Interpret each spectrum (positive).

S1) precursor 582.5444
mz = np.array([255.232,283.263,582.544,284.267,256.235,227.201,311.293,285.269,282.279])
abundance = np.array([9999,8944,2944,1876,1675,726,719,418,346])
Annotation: Tentative composition C36H72NO4+. (p = 0.82). RT = 11.4 min.
Fragment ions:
227.201 C14H27O2+
255.232 C16H31O2+
283.263 C18H35O2+
311.293 C20H39O2+
582.544 precursor

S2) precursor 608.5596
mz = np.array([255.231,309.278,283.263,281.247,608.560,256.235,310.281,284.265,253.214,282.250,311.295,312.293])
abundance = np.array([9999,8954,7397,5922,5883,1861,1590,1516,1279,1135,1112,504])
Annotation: Tentative composition C38H74NO4+. (p = 0.76). RT = 11.5 min.
Fragment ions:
253.214 C16H29O2+
255.231 C16H31O2+
281.247 C18H33O2+
283.263 C18H35O2+
309.278 C20H37O2+
311.295 C20H39O2+
312.293 C19H38NO2+
608.560 precursor
Structure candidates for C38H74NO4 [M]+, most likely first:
CCCCCCCCC=CCCCCCCCC(=O)OCC[N+](C)(C)CCOC(=O)CCCCCCCCCCCCC (in silico) (0.20)
something else (0.80)

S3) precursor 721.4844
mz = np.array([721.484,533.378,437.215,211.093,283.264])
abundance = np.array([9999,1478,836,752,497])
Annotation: Tentative composition C39H70NaO10+. RT = 11.5 min.
Fragment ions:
211.093 C9H16NaO4+
283.264 C18H35O2+
437.215 C21H34NaO8+
721.484 precursor

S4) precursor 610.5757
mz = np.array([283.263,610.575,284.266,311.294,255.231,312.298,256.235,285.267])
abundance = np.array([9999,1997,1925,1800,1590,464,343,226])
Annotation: Tentative composition C38H76NO4+. (p = 0.82). RT = 11.9 min.
Fragment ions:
255.231 C16H31O2+
283.263 C18H35O2+
311.294 C20H39O2+
610.575 precursor
Structure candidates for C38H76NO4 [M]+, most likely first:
bis(2-hexadecanoyloxyethyl)-dimethylazanium, CCCCCCCCCCCCCCCC(=O)OCC[N+](C)(C)CCOC(=O)CCCCCCCCCCCCCCC (0.36)
something else (0.64)

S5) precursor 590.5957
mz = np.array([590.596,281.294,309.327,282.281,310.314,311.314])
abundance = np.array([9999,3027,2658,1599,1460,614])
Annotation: Formula candidates: C38H76N3O+ (88% of fragment height). The first would be C38H75N3O as [M+H]+. Under C38H76N3O+: assigned ions: 310.314 C20H40NO+, 309.327 C20H41N2+, 282.281 C18H36NO+, 281.294 C18H37N2+. RT = 11.9 min

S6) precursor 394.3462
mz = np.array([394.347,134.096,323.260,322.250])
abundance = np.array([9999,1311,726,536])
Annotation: Likely DODPA, CC(C)(C)CC(C)(C)c1ccc(Nc2ccc(C(C)(C)CC(C)(C)C)cc2)cc1 (C28H43N, [M+H]+). (p = 0.70). RT = 12.0 min.
Fragment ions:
134.096 C9H12N+
322.250 C23H32N+ from *C(C)(C)c1ccc(Nc2ccc(C(C)(C)CC(C)(C)C)cc2)cc1
394.347 precursor
Structure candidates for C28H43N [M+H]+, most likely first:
DODPA, CC(C)(C)CC(C)(C)c1ccc(Nc2ccc(C(C)(C)CC(C)(C)C)cc2)cc1 (0.70)
CCCCCC(C)(C)c1ccc(Nc2ccc(C(C)(C)CCCCC)cc2)cc1 (0.12)
CCC(C)(C)C(C)(C)c1ccc(Nc2ccc(C(C)(C)C(C)(C)CC)cc2)cc1 (0.04)
something else (0.14)

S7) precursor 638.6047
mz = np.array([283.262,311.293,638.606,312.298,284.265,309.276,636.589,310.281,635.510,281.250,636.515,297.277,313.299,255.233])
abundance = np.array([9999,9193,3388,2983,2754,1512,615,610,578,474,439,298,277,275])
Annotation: Tentative composition C40H80NO4+. (p = 0.85). RT = 12.8 min.
Fragment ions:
281.250 C18H33O2+
283.262 C18H35O2+
309.276 C20H37O2+
311.293 C20H39O2+
638.606 precursor

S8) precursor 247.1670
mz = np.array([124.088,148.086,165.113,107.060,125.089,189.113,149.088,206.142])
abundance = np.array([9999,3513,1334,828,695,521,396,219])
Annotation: Tentative composition C12H19N6+. (p = 0.74). RT = 14.2 min.
Fragment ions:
107.060 C6H7N2+
124.088 C6H10N3+
148.086 C8H10N3+ (C4H9N3 lost)
165.113 C8H13N4+ (C4H6N2 lost)
189.113 C10H13N4+ (C2H6N2 lost)

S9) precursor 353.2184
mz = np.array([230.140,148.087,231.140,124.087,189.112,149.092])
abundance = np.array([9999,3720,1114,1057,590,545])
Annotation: Formula candidates: C17H29N4O4+ (100% of fragment height). RT = 14.3 min

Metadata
Organism listed for the study: Homo sapiens
Acquired on: maXis
Material: child mattress dust
Health: no asthma
Data set: Mattress Dust
Keywords: asthma
